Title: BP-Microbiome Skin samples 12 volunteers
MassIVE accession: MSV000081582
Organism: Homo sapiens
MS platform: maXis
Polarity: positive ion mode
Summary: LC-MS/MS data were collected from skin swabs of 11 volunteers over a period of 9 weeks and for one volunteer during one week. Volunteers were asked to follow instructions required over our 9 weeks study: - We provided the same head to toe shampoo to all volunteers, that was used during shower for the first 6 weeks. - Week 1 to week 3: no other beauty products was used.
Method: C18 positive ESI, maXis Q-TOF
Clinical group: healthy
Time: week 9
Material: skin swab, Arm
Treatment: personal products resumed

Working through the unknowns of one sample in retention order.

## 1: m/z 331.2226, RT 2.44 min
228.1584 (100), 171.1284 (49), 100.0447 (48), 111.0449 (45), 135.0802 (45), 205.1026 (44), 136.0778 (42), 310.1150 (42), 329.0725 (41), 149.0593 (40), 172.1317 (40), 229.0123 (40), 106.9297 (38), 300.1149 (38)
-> Low-mass fragments fit 111.0449 C6H7O2+. No confident formula. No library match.

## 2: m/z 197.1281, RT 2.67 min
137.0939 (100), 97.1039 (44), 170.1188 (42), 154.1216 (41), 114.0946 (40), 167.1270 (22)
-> Tentative composition C10H17N2O2+. This ion alone may not settle the call. Much of the strong signal is not assigned to this ion.

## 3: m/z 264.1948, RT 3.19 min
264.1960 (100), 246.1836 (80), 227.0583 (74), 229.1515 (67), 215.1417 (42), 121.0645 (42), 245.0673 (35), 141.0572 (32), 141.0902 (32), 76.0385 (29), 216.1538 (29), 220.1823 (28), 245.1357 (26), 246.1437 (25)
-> Tentatively N-Desmethylvenlafaxine, CNCC(c1ccc(OC)cc1)C1(O)CCCCC1 (C16H25NO2, [M+H]+).

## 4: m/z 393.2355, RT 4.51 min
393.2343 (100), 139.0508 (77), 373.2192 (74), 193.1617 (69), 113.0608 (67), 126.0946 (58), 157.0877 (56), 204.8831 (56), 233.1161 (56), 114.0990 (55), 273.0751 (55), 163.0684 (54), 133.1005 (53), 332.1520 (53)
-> Low-mass fragments fit 113.0608 C6H9O2+. No confident formula. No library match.
